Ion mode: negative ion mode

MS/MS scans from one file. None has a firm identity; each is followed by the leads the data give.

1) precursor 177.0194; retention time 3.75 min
++++ (60-100%): [177.0194 [C9H5O4- (precursor)]]
++ (5-25%): [105.0345 [C7H5O- (C2O3 lost)]	133.0294 [C8H5O2- (CO2 lost)]]
Annotation?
Likely formula C9H6O4 ([M-H]-, ion C9H5O4-).
Ranked candidates for C9H6O4 [M-H]-: 4-hydroxy-6-methyl-2-benzofuran-1,3-dione, Cc1cc(O)c2c(c1)C(=O)OC2=O: 0.13 | 4-hydroxy-7-methyl-2-benzofuran-1,3-dione, Cc1ccc(O)c2c1C(=O)OC2=O: 0.05 | not listed: 0.82

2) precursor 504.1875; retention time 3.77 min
++++ (60-100%): [175.0275 [C9H5NO3-•]]
+++ (25-60%): [109.0296 [C6H5O2-]]
++ (5-25%): [354.1346 [C20H20NO5-]]
Best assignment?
Ion formula probably C25H30NO10-.

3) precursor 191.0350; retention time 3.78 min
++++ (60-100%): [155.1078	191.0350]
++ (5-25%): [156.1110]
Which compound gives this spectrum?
Ion formula C10H7O4-; adduct and structure open. A better scan would help confirm this.

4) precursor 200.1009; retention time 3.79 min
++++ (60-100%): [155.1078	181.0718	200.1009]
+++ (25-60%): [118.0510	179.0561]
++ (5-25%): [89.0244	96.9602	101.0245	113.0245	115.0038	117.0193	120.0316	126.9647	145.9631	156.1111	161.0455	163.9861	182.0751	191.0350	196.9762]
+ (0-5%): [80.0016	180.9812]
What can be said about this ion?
Fragments with one fitting formula: 118.0510 C4H8NO3-, 89.0244 C3H5O3-. Formula: undetermined. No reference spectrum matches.

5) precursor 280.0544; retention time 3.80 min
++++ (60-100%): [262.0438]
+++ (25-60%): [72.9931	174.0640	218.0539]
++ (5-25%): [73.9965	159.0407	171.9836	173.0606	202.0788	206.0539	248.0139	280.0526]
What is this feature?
Ion formula C13H11O7-; adduct and structure open. The selected precursor is its M+1 isotope peak.

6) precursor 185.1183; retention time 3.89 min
++++ (60-100%): [185.1184 [C10H17O3- (precursor)]]
++ (5-25%): [167.1077 [C10H15O2- (H2O lost)]]
+ (0-5%): [155.1078 [C9H15O2- (CH2O lost)]]
Best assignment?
Likely formula C10H18O3 ([M-H]-, ion C10H17O3-).

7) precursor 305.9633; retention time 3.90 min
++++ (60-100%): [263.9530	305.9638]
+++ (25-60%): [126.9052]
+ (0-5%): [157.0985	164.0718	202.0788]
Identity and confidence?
Likely inorganic or metal-containing ion.

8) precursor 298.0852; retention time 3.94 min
++++ (60-100%): [193.0381 [C9H7NO4-•]]
++ (5-25%): [202.0788]
Which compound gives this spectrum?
Ion formula probably C14H17ClNO4-. Another ion of the same compound would help confirm this.
